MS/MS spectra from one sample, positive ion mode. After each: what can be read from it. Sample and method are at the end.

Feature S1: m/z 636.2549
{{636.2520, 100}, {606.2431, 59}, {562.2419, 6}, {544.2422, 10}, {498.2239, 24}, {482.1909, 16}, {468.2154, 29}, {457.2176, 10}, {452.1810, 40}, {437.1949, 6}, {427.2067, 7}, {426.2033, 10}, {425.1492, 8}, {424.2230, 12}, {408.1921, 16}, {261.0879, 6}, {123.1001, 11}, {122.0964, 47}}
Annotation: Losses from the precursor: CH2O to 606.2431. Low-mass fragments fit 122.0964 C8H12N+. Eluted at 5.2 min.

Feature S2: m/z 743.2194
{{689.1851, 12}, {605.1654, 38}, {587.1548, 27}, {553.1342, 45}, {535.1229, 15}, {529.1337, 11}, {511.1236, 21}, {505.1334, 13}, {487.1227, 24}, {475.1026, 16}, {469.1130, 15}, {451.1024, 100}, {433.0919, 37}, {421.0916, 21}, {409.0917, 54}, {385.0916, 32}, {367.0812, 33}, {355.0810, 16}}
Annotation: Losses from the precursor: 3 H2O to 689.1851. Tentative formulas, best first: C36H39O17+ (95% of fragment height). Top candidate: [M+H]+ of C36H38O17. Assuming C36H39O17+: peaks explained: 689.1851 C36H33O14+, 605.1654 C32H29O12+, 553.1342 C28H25O12+, 535.1229 C28H23O11+, 529.1337 C26H25O12+, 511.1236 C26H23O11+, 505.1334 C24H25O12+, 487.1227 C24H23O11+, 475.1026 C26H19O9+, 469.1130 C24H21O10+, 451.1024 C24H19O9+, 433.0919 C24H17O8+, 421.0916 C23H17O8+, 409.0917 C22H17O8+, 385.0916 C20H17O8+, 367.0812 C20H15O7+, 355.0810 C19H15O7+. Eluted at 5.3 min.

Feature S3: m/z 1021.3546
{{875.2922, 10}, {713.2441, 14} (C36H41O15+), {695.2324, 21} (C36H39O14+), {445.1115, 8} (C22H21O10+), {427.1021, 9} (C22H19O9+), {409.0917, 54} (C22H17O8+), {367.0813, 20} (C20H15O7+), {343.0812, 100} (C18H15O7+), {233.1174, 17} (C14H17O3+), {215.1066, 23} (C14H15O2+), {205.1223, 18} (C13H17O2+), {191.1067, 9} (C12H15O2+), {187.1116, 16} (C13H15O+), {173.0958, 12} (C12H13O+), {145.1013, 8} (C11H13+), {143.0703, 17} (C7H11O3+), {125.0601, 21} (C7H9O2+), {97.0650, 7} (C6H9O+)}
Annotation: Best ion formula, uncertain: C48H61O24+. (p = 0.60). Eluted at 5.3 min.

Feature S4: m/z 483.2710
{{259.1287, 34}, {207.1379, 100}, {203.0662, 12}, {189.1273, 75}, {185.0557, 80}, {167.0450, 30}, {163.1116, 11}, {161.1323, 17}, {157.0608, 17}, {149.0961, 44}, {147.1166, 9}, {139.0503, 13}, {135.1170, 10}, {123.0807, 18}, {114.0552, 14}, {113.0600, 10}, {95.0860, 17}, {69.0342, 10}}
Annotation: Low-mass fragments fit 161.1323 C12H17+, 157.0608 C6H9N2O3+, 147.1166 C11H15+, 139.0503 C6H7N2O2+, 135.1170 C10H15+, 123.0807 C8H11O+, 114.0552 C5H8NO2+, 113.0600 C6H9O2+, 95.0860 C7H11+, 69.0342 C4H5O+. Tentative formulas, best first: C24H39N2O8+ (100% of fragment height). Eluted at 5.3 min.

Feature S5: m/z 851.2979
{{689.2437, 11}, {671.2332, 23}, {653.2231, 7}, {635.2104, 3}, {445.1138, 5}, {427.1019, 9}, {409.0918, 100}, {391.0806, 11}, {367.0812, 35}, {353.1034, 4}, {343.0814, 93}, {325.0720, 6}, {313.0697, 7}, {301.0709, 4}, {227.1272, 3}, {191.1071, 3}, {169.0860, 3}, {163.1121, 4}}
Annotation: Losses from the precursor: C6H10O5 to 689.2437, C6H12O6 to 671.2332. Eluted at 5.4 min.

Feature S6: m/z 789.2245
{{643.1678, 7} (C31H31O15+), {625.1555, 16} (C31H29O14+), {607.1443, 5} (C31H27O13+), {468.4451, 3}, {445.1154, 10} (C22H21O10+), {427.1020, 8} (C22H19O9+), {409.1465, 5}, {409.0916, 89} (C22H17O8+), {391.0805, 6} (C22H15O7+), {367.0801, 26} (C20H15O7+), {343.0811, 100} (C18H15O7+), {341.0701, 2}, {325.0690, 5}, {313.0708, 9} (C17H13O6+), {301.0711, 4}, {181.0494, 60} (C9H9O4+), {85.0290, 7} (C4H5O2+), {71.0499, 4} (C4H7O+)}
Annotation: Best ion formula, uncertain: C37H41O19+. (p = 0.78). Eluted at 5.4 min.

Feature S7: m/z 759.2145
{{613.1539, 11} (C30H29O14+), {595.1438, 22} (C30H27O13+), {577.1342, 6} (C30H25O12+), {445.1134, 11} (C22H21O10+), {427.1017, 6} (C22H19O9+), {422.0944, 3}, {421.0911, 3}, {409.0916, 100} (C22H17O8+), {391.0812, 8} (C22H15O7+), {367.0814, 28} (C20H15O7+), {363.0864, 3}, {353.1026, 3}, {343.0811, 95} (C18H15O7+), {325.0712, 5} (C18H13O6+), {313.0707, 8} (C17H13O6+), {151.0390, 43} (C8H7O3+), {85.0289, 8} (C4H5O2+), {71.0499, 6} (C4H7O+)}
Annotation: Best ion formula, uncertain: C36H39O18+. (p = 0.51). Eluted at 5.4 min.

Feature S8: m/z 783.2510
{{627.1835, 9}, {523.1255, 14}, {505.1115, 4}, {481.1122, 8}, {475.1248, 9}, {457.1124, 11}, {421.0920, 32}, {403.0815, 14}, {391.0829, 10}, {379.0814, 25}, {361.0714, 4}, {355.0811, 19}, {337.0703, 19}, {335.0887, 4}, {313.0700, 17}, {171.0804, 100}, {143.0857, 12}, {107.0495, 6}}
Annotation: Low-mass fragments fit 143.0857 C11H11+, 107.0495 C7H7O+. Eluted at 5.5 min.

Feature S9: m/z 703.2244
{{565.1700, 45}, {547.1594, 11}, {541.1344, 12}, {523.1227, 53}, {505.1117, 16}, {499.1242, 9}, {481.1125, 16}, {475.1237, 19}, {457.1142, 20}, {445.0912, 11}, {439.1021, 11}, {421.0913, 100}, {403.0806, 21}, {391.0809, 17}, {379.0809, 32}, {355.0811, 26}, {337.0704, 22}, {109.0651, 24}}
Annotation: Low-mass fragments fit 109.0651 C7H9O+. Tentative formulas, best first: C35H35N4O12+ (97% of fragment height). Eluted at 5.5 min.

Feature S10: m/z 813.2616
{{777.2433, 5} (C40H41O16+ (2 H2O lost)), {759.2271, 5} (C40H39O15+ (3 H2O lost)), {657.1959, 14}, {651.2065, 16} (C34H35O13+), {633.1961, 52} (C34H33O12+), {615.1862, 14} (C34H31O11+), {553.1339, 12} (C28H25O12+), {505.1346, 9} (C24H25O12+), {487.1230, 9} (C24H23O11+), {451.1020, 19} (C24H19O9+), {409.0916, 100} (C22H17O8+), {391.0812, 7} (C22H15O7+), {385.0912, 9} (C20H17O8+), {367.0814, 31} (C20H15O7+), {343.0811, 86} (C18H15O7+), {313.0704, 5} (C17H13O6+), {189.0912, 6} (C12H13O2+), {171.0804, 33} (C12H11O+)}
Annotation: Best ion formula, uncertain: C40H45O18+. (p = 0.69). Eluted at 5.5 min.

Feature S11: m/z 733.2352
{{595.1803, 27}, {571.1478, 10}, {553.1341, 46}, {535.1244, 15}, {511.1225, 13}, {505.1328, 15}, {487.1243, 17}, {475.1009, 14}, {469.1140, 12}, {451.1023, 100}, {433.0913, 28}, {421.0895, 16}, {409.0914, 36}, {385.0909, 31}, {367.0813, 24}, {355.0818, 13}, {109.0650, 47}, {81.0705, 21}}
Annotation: Low-mass fragments fit 109.0650 C7H9O+, 81.0705 C6H9+. Eluted at 5.6 min.

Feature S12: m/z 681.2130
{{587.1699, 100} (C36H27O8+ (C6H6O lost)), {575.1700, 30} (C35H27O8+), {569.1606, 11} (C36H25O7+), {493.1284, 49} (C30H21O7+), {481.1280, 21} (C29H21O7+), {475.1181, 12} (C30H19O6+), {465.1321, 12} (C29H21O6+), {463.1186, 13} (C29H19O6+), {399.0868, 7} (C24H15O6+), {371.0915, 17} (C23H15O5+), {359.0911, 9} (C22H15O5+), {347.0912, 8} (C21H15O5+), {239.0698, 12} (C15H11O3+), {229.0861, 23} (C14H13O3+), {227.0702, 12} (C14H11O3+), {215.0703, 42} (C13H11O3+), {199.0753, 18} (C13H11O2+), {107.0495, 90} (C7H7O+)}
Annotation: Tentatively Carasiphenol C, Oc1ccc(C2Oc3cc(O)c4c(c3C2c2cc(O)cc(O)c2)C2C(c3ccc(O)cc3)c3c(O)cc(O)cc3C2C4c2ccc(O)cc2)cc1 or a related isomer (C42H32O9, [M+H]+). (p = 0.51). Eluted at 5.6 min.

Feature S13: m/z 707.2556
{{569.2020, 34}, {551.1909, 13} (C30H31O10+), {541.1344, 10} (C27H25O12+), {523.1235, 48} (C27H23O11+), {505.1126, 15} (C27H21O10+), {481.1125, 15} (C25H21O10+), {475.1235, 13}, {457.1128, 22}, {445.0916, 11} (C25H17O8+), {439.1020, 14}, {421.0916, 100} (C23H17O8+), {403.0808, 29} (C23H15O7+), {391.0809, 22} (C22H15O7+), {379.0811, 43}, {355.0812, 28}, {337.0705, 26} (C19H13O6+), {325.0704, 11} (C18H13O6+), {85.1018, 10} (C6H13+)}
Annotation: Best ion formula, uncertain: C35H39N4O12+. Another ion of the same compound would help confirm this. (p = 0.50). Eluted at 5.6 min.

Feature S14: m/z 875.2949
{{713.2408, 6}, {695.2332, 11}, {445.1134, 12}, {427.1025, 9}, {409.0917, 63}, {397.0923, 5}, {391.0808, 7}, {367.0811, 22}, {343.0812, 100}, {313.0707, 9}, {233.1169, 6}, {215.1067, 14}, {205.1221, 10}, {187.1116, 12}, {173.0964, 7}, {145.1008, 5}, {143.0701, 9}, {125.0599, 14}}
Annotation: Losses from the precursor: C6H12O6 to 695.2332. Low-mass fragments fit 145.1008 C11H13+, 125.0599 C7H9O2+. Eluted at 5.7 min.

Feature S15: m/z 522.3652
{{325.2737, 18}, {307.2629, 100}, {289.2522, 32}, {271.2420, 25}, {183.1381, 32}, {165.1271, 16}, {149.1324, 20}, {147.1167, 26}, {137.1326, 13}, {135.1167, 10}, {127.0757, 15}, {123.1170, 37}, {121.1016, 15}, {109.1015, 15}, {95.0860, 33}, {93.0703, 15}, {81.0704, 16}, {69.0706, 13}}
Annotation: Low-mass fragments fit 149.1324 C11H17+, 147.1167 C11H15+, 137.1326 C10H17+, 135.1167 C10H15+, 127.0757 C7H11O2+, 123.1170 C9H15+, 121.1016 C9H13+, 109.1015 C8H13+, 95.0860 C7H11+, 93.0703 C7H9+, 81.0704 C6H9+, 69.0706 C5H9+. Eluted at 5.7 min.

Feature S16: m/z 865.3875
{{709.3223, 31}, {691.3132, 13}, {541.1351, 12}, {523.1243, 53}, {505.1140, 10}, {499.1222, 10} (C25H23O11+), {481.1138, 18}, {475.1241, 30} (C23H23O11+), {457.1134, 31} (C23H21O10+), {445.0912, 10} (C25H17O8+), {439.1031, 16} (C23H19O9+), {421.0917, 100} (C23H17O8+), {403.0813, 20} (C23H15O7+), {391.0822, 14} (C22H15O7+), {379.0814, 43} (C21H15O7+), {355.0808, 35} (C19H15O7+), {337.0701, 26} (C19H13O6+), {325.0701, 9} (C18H13O6+)}
Annotation: Best ion formula, uncertain: C43H61O18+. Another ion of the same compound would help confirm this. (p = 0.65). Eluted at 5.7 min.

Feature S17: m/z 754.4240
{{291.2680, 100} (C20H35O+), {273.2577, 42} (C20H33+), {249.0608, 8} (C9H13O8+), {217.1956, 10} (C16H25+), {177.1635, 19} (C13H21+), {163.1482, 28} (C12H19+), {149.1326, 29} (C11H17+), {137.1323, 10} (C10H17+), {135.1171, 10} (C10H15+), {127.0394, 8} (C6H7O3+), {123.1172, 18} (C9H15+), {121.1015, 9} (C9H13+), {111.1175, 9} (C8H15+), {109.1018, 17} (C8H13+), {105.0186, 11} (C3H5O4+), {95.0860, 24} (C7H11+), {83.0862, 10} (C6H11+), {81.0705, 11} (C6H9+)}
Annotation: Best ion formula, uncertain: C35H64NO16+. Another ion of the same compound would help confirm this. (p = 0.59). Eluted at 5.7 min.

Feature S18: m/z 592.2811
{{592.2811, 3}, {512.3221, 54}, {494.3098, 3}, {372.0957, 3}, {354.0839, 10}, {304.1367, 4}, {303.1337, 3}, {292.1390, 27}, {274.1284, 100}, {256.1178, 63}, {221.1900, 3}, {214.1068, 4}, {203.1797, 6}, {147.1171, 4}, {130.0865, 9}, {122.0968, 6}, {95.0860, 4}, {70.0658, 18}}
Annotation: Losses from the precursor: SO3 to 512.3221. Low-mass fragments fit 130.0865 C6H12NO2+, 122.0968 C8H12N+, 70.0658 C4H8N+. Possible markers: 70.0658 (proline immonium). Tentative formulas, best first: C27H48NO9P2+ (95% of fragment height). Eluted at 5.8 min.

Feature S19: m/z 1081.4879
{{883.4147, 18}, {865.3902, 19}, {847.3853, 19} (C36H63O22+), {763.3696, 26}, {745.3599, 55} (C34H58NaO16+), {541.1354, 25}, {523.1236, 80}, {481.1155, 29}, {475.1231, 46}, {457.1126, 40}, {439.1043, 15}, {421.0918, 100}, {403.0806, 20}, {391.0804, 21}, {379.0815, 42} (C21H15O7+), {355.0824, 41} (C19H15O7+), {337.0716, 29} (C19H13O6+), {325.0706, 16} (C18H13O6+)}
Annotation: C51H78NaO23+; most likely C51H78O23 as [M+Na]+. No structure assigned. Another ion of the same compound would help confirm this. (p = 0.71). Eluted at 5.8 min.

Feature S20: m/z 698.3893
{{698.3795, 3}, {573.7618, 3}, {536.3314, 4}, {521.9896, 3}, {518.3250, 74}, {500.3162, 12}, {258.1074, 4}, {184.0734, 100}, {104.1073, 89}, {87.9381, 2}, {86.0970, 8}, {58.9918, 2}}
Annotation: Losses from the precursor: C6H12O6 to 518.3250. Low-mass fragments fit 104.1073 C5H14NO+, 86.0970 C5H12N+. Possible markers: 104.1073 (choline). Tentative formulas, best first: C39H56NO10+ (79% of fragment height); C37H57NNaO10+ (83% of fragment height). Eluted at 5.8 min.

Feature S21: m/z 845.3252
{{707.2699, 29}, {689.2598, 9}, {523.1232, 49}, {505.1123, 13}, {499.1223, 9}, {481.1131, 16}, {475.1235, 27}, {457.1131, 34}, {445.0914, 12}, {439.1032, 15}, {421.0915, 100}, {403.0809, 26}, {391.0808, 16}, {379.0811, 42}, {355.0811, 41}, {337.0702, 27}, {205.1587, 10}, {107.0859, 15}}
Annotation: Low-mass fragments fit 107.0859 C8H11+. Eluted at 5.8 min.

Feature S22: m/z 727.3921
{{727.3878, 11} (C37H59O14+ (precursor)), {479.3368, 100} (C28H47O6+), {461.3265, 21} (C28H45O5+), {443.3141, 4}, {184.2086, 3}, {164.8935, 3}, {143.1556, 3}, {127.0391, 5} (C6H7O3+), {85.0288, 3}, {69.9441, 2}}
Annotation: Best ion formula, uncertain: C37H59O14+. A better scan would help confirm this. (p = 0.76). Eluted at 5.8 min.

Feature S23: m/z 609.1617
{{445.1137, 8} (C22H21O10+), {427.1033, 4} (C22H19O9+), {415.1031, 10} (C21H19O9+), {409.0922, 22} (C22H17O8+), {397.0913, 8} (C21H17O8+), {391.0816, 4} (C22H15O7+), {379.0810, 44} (C21H15O7+), {367.0801, 13} (C20H15O7+), {361.0705, 7} (C21H13O6+), {343.0815, 25} (C18H15O7+), {337.0715, 14} (C19H13O6+), {323.0920, 3}, {313.0706, 63} (C17H13O6+), {295.0619, 3}, {283.0605, 9} (C16H11O5+), {177.0546, 100} (C10H9O3+), {147.0441, 25} (C9H7O2+), {145.0284, 8} (C9H5O2+)}
Annotation: Tentatively Vitexin 2''-O-(E)-ferulate, COc1cc(C=CC(=O)OC2C(c3c(O)cc4oc(-c5ccc(O)cc5)cc(=O)c4c3O)OC(CO)C(O)C2O)ccc1O or a related isomer (C31H28O13, [M+H]+). Class: Flavonoids. (p = 0.52). Eluted at 5.8 min.
Structure candidates for C31H28O13 [M+H]+, most likely first: Vitexin 2''-O-(E)-ferulate, COc1cc(C=CC(=O)OC2C(c3c(O)cc4oc(-c5ccc(O)cc5)cc(=O)c4c3O)OC(CO)C(O)C2O)ccc1O, p=0.08 | COc1cc(C=CC(=O)OC2C(c3c(O)cc(O)c4c(=O)cc(-c5ccc(O)cc5)oc34)OC(CO)C(O)C2O)ccc1O, p=0.03 | not listed, p=0.89

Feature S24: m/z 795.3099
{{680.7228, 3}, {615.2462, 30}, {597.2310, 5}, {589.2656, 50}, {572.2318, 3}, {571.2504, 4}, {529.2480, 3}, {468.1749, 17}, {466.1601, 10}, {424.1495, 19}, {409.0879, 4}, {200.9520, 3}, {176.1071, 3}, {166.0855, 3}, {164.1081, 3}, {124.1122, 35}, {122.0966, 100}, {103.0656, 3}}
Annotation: Losses from the precursor: C6H12O6 to 615.2462. Low-mass fragments fit 124.1122 C8H14N+, 122.0966 C8H12N+. Eluted at 5.8 min.

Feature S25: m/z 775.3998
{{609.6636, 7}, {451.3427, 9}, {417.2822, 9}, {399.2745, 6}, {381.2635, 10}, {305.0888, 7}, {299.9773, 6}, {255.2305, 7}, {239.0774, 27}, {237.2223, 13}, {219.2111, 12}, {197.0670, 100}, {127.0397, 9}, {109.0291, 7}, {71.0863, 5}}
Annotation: Low-mass fragments fit 127.0397 C6H7O3+, 109.0291 C6H5O2+. Eluted at 5.9 min.

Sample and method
Organism: Welwitschia mirabilis
Acquired on: Orbitrap Fusion
Sample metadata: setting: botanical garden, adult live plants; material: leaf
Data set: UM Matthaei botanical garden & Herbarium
Keywords: Plant peptides
